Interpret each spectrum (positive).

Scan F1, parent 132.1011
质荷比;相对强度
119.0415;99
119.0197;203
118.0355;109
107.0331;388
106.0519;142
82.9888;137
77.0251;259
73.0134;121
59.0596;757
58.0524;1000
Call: Tentative composition C6H14NO2+. Some main peaks are unassigned, so the spectrum may be mixed. Retention 0.8 min.

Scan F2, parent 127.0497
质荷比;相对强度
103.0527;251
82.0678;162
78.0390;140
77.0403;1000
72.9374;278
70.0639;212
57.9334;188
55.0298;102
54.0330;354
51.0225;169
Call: Tentative composition C5H7N2O2+. Some main peaks are unassigned, so the spectrum may be mixed. Retention 0.5 min.

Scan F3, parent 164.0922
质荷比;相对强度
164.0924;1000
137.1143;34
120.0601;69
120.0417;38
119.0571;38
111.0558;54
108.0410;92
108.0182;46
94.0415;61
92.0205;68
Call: Tentative composition C7H10N5+. Retention 0.7 min.

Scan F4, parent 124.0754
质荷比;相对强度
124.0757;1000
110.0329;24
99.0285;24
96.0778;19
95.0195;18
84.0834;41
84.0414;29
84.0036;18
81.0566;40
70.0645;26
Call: Ion formula C7H10NO+; adduct and structure open. Retention 0.5 min.

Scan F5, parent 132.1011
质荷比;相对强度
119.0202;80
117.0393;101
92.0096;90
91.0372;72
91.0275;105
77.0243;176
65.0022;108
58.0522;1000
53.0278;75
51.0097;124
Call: Tentative composition C6H14NO2+. This scan alone may not settle the call. Some main peaks are unassigned, so the spectrum may be mixed. Retention 0.8 min.

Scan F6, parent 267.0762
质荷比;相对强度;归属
267.0751;1000;C10H16N2NaO3S+ precursor
249.1071;134;
211.1400;199;
204.0766;175;
203.0798;904;
190.1230;133;
176.0496;247;C8H11NNaS+ loss of C2H5NO3
166.1016;216;
165.0746;151;
61.0074;210;
Call: Tentative composition C10H16N2NaO3S+. This scan alone may not settle the call. Confidence 0.69. Retention 0.4 min.
Structure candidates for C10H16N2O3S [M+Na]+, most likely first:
Cyclo(L-Pro-OMet), C[S+]([O-])CCC1NC(=O)C2CCCN2C1=O: 0.26
none of these: 0.74

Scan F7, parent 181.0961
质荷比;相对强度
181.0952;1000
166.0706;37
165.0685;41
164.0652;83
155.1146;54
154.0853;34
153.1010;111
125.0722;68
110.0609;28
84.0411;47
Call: Tentative composition C9H13N2O2+. Retention 0.4 min.

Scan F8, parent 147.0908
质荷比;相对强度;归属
132.0695;420;
131.0595;759;C8H7N2+ loss of CH4
118.0653;388;C8H8N+ loss of CH3N
104.0495;715;C7H6N+ loss of C2H5N
93.0592;448;
92.0473;535;
79.0554;344;C6H7+ loss of C3H4N2
77.0375;1000;C6H5+ loss of C3H6N2
64.0302;344;
51.0218;416;C4H3+ loss of C5H8N2
Call: Likely formula C9H10N2 ([M+H]+, ion C9H11N2+). Confidence 0.90. Retention 0.8 min.
Structure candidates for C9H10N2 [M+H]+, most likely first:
Dimethylbenzimidazole, Cc1cc2nc[nH]c2cc1C: 0.25
Myosmine, c1cncc(C2=NCCC2)c1: 0.04
Cc1cnc2c(n1)C=CC2C (in silico): 0.04
1,3-Dimethylpyrrolo[1,2-a]pyrazine, Cc1cn2cccc2c(C)n1: 0.03
none of these: 0.64

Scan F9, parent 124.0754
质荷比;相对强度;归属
94.0645;517;C6H8N+ loss of CH2O
91.0404;142;
81.0579;276;
80.0493;1000;C5H6N+ loss of C2H4O
77.0379;324;C6H5+ loss of CH5NO
68.0131;123;C3H2NO+ loss of C4H8
65.0383;210;C5H5+ loss of C2H5NO
64.0301;123;
53.0389;448;C4H5+ loss of C3H5NO
51.0224;252;C4H3+ loss of C3H7NO
Call: Likely formula C7H9NO ([M+H]+, ion C7H10NO+). This scan alone may not settle the call. Confidence 0.92. Retention 0.6 min.
Structure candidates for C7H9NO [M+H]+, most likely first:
3,5-dimethyl-3H-pyridin-4-one, CC1=CN=CC(C)C1=O: 0.16
2,3-dimethyl-3H-pyridin-4-one, CC1=NC=CC(=O)C1C: 0.12
2,4-dimethyl-2H-pyridin-3-one, CC1=CC=NC(C)C1=O: 0.11
none of these: 0.61

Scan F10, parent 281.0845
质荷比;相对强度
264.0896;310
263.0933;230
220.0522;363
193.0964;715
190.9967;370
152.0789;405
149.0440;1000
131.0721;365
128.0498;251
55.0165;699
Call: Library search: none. No formula scored well. Neutral losses: C5H8O4 to 149.0440. Small ions: 128.0498 C9H6N+, 55.0165 C3H3O+. Retention 0.4 min.

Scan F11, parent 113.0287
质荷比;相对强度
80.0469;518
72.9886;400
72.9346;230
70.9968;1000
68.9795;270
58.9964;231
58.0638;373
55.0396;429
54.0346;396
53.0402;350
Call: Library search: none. No formula scored well. Neutral losses: 3 H2O to 58.9964. Small ions: 54.0346 C3H4N+. Retention 0.6 min.

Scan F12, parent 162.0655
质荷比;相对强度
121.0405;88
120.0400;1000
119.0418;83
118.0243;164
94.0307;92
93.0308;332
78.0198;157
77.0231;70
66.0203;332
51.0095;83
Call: Ion formula C8H8N3O+; adduct and structure open. This scan alone may not settle the call. Some main peaks are unassigned, so the spectrum may be mixed. Retention 0.8 min.

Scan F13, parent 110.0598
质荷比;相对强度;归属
94.0272;94;C5H4NO+ loss of CH4
81.0573;123;
80.0502;594;C5H6N+ loss of CH2O
67.0420;487;
65.0380;229;C5H5+ loss of CH3NO
56.0136;209;C2H2NO+ loss of C4H6
55.0289;1000;
53.0393;210;C4H5+ loss of C2H3NO
53.0126;226;
50.0147;102;
Call: Likely formula C6H7NO ([M+H]+, ion C6H8NO+). Likely class: Pyridines and derivatives. Confidence 0.95. Retention 0.4 min.
Structure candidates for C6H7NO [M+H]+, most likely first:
6-Methyl-3-hydroxypyridine, Cc1ccc(O)cn1: 0.17
3-Hydroxy-2-methylpyridine, Cc1ncccc1O: 0.03
none of these: 0.80

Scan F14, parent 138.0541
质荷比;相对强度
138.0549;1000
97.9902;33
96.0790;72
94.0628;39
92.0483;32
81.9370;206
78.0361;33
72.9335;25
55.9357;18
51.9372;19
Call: Tentative composition C7H8NO2+. Retention 0.3 min.

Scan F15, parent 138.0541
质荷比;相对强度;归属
94.0661;524;C6H8N+ loss of CO2
93.0562;606;
81.9368;511;
78.0349;651;C5H4N+ loss of C2H4O2
67.0417;495;
65.0378;582;C5H5+ loss of C2H3NO2
55.9345;1000;
53.0395;513;C4H5+ loss of C3H3NO2
52.0315;473;
51.0244;586;C4H3+ loss of C3H5NO2
Call: Ion formula C7H8NO2+; adduct and structure open. Confidence 1.00. Retention 0.2 min.

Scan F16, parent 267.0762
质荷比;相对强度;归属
267.0738;1000;C10H16N2NaO3S+ precursor
249.0597;44;
240.0705;43;
239.1796;54;
225.0286;132;C7H10N2NaO3S+ loss of C3H6
203.0769;340;C9H12N2NaO2+ loss of CH4OS
178.0772;47;
166.0823;79;C7H13NNaO2+
118.0622;142;C6H9NNa+
58.0632;42;
Call: Tentative composition C10H16N2NaO3S+. This scan alone may not settle the call. Confidence 0.69. Retention 0.5 min.
Structure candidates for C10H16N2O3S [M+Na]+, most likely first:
Cyclo(L-Pro-OMet), C[S+]([O-])CCC1NC(=O)C2CCCN2C1=O: 0.26
none of these: 0.74

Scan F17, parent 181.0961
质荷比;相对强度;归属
125.0665;153;
107.0290;285;
102.0441;159;
94.0649;205;C6H8N+ loss of C3H5NO2
80.0505;409;C5H6N+
77.0364;208;
70.0640;1000;C4H8N+
68.0490;280;C4H6N+
58.0275;258;C2H4NO+
55.0532;401;C4H7+
Call: Tentative composition C9H13N2O2+. Confidence 0.82. Retention 0.5 min.

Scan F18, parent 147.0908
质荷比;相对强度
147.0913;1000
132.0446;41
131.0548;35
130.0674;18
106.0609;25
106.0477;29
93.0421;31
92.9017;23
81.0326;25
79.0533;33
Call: Ion formula C9H11N2+; adduct and structure open. This scan alone may not settle the call. Retention 0.7 min.

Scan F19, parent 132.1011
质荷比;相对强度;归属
132.1017;1000;C6H14NO2+ precursor
106.0643;97;
81.0057;308;
78.0455;147;
77.0364;167;
73.0275;267;C3H5O2+ loss of C3H9N
60.0804;274;C3H10N+ loss of C3H4O2
59.0728;621;
58.0662;752;C3H8N+ loss of C3H6O2
53.0384;103;C4H5+ loss of C2H9NO2
Call: Likely formula C6H13NO2 ([M+H]+, ion C6H14NO2+). Confidence 0.80. Retention 0.5 min.

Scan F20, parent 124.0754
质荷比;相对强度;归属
81.0579;155;
80.0495;1000;C5H6N+ loss of C2H4O
71.0673;195;
70.0653;150;C4H8N+ loss of C3H2O
68.0107;170;
67.0391;150;
56.0490;113;C3H6N+ loss of C4H4O
55.0415;184;
54.0342;841;C3H4N+ loss of C4H6O
53.0398;202;C4H5+ loss of C3H5NO
Call: Likely formula C7H9NO ([M+H]+, ion C7H10NO+). Confidence 0.87. Retention 0.5 min.

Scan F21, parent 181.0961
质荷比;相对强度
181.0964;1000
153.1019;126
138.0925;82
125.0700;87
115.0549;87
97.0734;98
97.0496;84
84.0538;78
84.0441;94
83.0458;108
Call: Tentative composition C9H13N2O2+. Retention 0.5 min.

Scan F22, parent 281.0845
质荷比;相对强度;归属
281.0845;284;C9H14N4NaO5+ precursor
192.0527;53;
150.0541;90;C8H8NO2+
149.0432;1000;C4H6N4NaO+
Call: [M+Na]+ of C9H14N4O5; best candidate, uncertain: Acadesine, NC(=O)c1ncn(C2OC(CO)C(O)C2O)c1N. Confidence 0.61. Retention 0.4 min.

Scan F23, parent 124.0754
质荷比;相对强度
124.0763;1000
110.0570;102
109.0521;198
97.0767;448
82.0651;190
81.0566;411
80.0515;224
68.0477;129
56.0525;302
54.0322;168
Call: Likely formula C7H9NO ([M+H]+, ion C7H10NO+). Retention 0.7 min.

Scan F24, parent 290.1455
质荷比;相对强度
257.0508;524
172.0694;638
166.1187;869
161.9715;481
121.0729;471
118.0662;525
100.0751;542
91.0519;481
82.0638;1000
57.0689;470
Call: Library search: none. No formula scored well. Small ions: 172.0694 C6H10N3O3+, 57.0689 C4H9+. Retention 0.8 min.

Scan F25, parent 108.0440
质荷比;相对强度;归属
80.0494;196;C5H6N+ loss of CO
67.0408;433;
66.0448;105;
64.0261;284;
55.9357;287;
55.0182;229;C3H3O+ loss of C3H3N
54.0340;198;C3H4N+ loss of C3H2O
53.0402;821;
51.0241;1000;C4H3+ loss of C2H3NO
50.0155;189;
Call: Likely formula C6H5NO ([M+H]+, ion C6H6NO+). Confidence 0.84. Retention 0.7 min.
Structure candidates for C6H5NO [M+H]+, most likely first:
C=C1C=CN=CC1=O (in silico): 0.05
5-methylidenepyridin-2-one, C=C1C=CC(=O)N=C1: 0.04
3-methylidenepyridin-4-one, C=C1C=NC=CC1=O: 0.04
none of these: 0.87

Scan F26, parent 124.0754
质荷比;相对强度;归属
124.0744;1000;
109.0554;95;
96.0807;140;C6H10N+ loss of CO
81.0561;203;
80.0484;85;C5H6N+ loss of C2H4O
71.0108;59;
70.0636;90;C4H8N+ loss of C3H2O
58.9937;81;
55.0534;117;C4H7+ loss of C3H3NO
53.0395;70;C4H5+ loss of C3H5NO
Call: Likely formula C7H9NO ([M+H]+, ion C7H10NO+). Confidence 0.77. Retention 0.5 min.
Structure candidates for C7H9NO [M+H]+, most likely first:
2,6-dimethyl-1H-pyridin-4-one, Cc1cc(=O)cc(C)[nH]1: 0.14
none of these: 0.86

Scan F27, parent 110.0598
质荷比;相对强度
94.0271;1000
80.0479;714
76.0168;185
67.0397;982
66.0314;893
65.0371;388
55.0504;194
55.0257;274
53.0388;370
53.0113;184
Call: Ion formula C6H8NO+; adduct and structure open. This scan alone may not settle the call. Some main peaks are unassigned, so the spectrum may be mixed. Retention 0.4 min.

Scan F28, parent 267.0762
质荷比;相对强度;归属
267.0753;1000;C10H16N2NaO3S+ precursor
250.1007;9;
209.0566;16;
204.0846;28;
203.0773;173;C9H12N2NaO2+ loss of CH4OS
202.0762;15;
176.0564;19;
166.9535;12;
Call: Tentative composition C10H16N2NaO3S+. Confidence 0.70. Retention 0.4 min.
Structure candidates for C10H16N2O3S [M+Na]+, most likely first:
Cyclo(L-Pro-OMet), C[S+]([O-])CCC1NC(=O)C2CCCN2C1=O: 0.41
none of these: 0.59

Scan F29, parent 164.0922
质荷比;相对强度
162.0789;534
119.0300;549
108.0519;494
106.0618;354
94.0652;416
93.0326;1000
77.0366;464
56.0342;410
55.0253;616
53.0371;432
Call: [M+H]+ of C7H9N5; best candidate, uncertain: 6-dimethylaminopurine, CN(C)c1ncnc2nc[nH]c12. Some main peaks are unassigned, so the spectrum may be mixed. Retention 0.7 min.

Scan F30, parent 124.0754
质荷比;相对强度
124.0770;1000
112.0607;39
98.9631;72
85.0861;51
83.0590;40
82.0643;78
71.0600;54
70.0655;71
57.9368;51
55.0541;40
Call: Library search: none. No formula scored well. Neutral losses: C2H2O to 82.0643. Small ions: 70.0655 C4H8N+, 55.0541 C4H7+. Commonly read as 70.0655 (proline immonium), though other structures fit. Retention 0.7 min.

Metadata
Source: Antarctic bacteria
Mass spectrometer: Agilent QTOF
Medium: YES
Treatment: untreated control
Project: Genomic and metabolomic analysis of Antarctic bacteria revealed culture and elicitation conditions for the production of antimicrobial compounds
